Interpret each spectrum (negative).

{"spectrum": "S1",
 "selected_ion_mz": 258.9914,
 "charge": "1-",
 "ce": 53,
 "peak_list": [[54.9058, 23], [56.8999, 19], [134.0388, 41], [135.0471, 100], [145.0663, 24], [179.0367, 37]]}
The ion is C9H7O7S-. This scan alone may not settle the call. Much of the strong signal is not assigned to this ion. RT 3.9 min.

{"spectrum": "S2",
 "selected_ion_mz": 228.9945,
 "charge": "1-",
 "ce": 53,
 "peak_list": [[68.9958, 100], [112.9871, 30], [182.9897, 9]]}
Ion formula probably C4H3F6O4-. RT 3.9 min.
Peak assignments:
  68.9958 CF3- (loss of C3H3F3O4)
  182.9897 C3HF6O2- (loss of CH2O2)

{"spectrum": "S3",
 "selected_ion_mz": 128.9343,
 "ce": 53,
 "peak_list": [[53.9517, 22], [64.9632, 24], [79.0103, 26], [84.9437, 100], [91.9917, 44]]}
Reads as inorganic or metal-containing ion. This scan alone may not settle the call. RT 3.9 min.

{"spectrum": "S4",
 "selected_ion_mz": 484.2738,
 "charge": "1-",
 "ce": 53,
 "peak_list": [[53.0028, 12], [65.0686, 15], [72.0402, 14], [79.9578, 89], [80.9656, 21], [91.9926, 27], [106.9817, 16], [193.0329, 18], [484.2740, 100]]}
Tentatively CC(CC(=O)NCCS(=O)(=O)O)C1CCC2C3C(O)CC4CC(O)CCC4(C)C3CCC12C or a related isomer (C25H43NO6S, [M-H]-). RT 4.0 min.
Peak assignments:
  53.0028 C3HO-
  80.9656 HO3S-
  106.9817 C2H3O3S-
  193.0329 C10H9O2S-
  484.2740 C25H42NO6S- (precursor)
Structure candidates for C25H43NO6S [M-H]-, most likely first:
  CC(CC(=O)NCCS(=O)(=O)O)C1CCC2C3C(O)CC4CC(O)CCC4(C)C3CCC12C: 0.14
  CC12CCC(O)CC1CCC1C2CC(O)C2(C)C(CCCC(=O)NCCS(=O)(=O)O)CCC12: 0.07
  CC(CC(=O)NCCS(=O)(=O)O)C1CCC2C1C(C)CC1C2C(O)CC2CC(O)CCC21C: 0.04
  CC12CCCCC1CC(O)C1C2CC(O)C2(C)C(CCCC(=O)NCCS(=O)(=O)O)CCC12: 0.03
  something else: 0.72

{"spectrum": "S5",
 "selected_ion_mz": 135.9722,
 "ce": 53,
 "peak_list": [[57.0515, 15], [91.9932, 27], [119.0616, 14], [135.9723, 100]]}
Reads as inorganic or metal-containing ion. This scan alone may not settle the call. RT 4.1 min.

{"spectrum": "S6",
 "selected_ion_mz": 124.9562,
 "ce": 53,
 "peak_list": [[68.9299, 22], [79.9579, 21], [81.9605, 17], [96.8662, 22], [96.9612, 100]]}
Reads as inorganic or metal-containing ion. The spectrum may be mixed. RT 4.1 min.

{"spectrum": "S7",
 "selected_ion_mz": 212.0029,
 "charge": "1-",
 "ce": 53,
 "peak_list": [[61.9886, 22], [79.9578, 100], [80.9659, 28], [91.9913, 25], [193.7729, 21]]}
Reads as inorganic or metal-containing ion. RT 4.1 min.

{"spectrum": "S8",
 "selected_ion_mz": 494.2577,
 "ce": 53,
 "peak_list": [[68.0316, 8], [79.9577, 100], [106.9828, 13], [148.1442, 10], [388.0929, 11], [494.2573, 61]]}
Ion formula probably C26H40NO6S-. This ion alone may not settle the call. RT 4.2 min.

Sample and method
Acquired on: Thermo Q Exactive Orbitrap
Study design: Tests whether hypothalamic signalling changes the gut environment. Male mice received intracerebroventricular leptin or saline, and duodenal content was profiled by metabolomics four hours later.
This injection: run type: pooled QC; material: Duodenum; chromatography: HILIC; Merck SeQuant ZIC-HILIC (150 x 2.1 mm, 5 µm); treatment group: Quality Control; sample source: Quality Control
Study: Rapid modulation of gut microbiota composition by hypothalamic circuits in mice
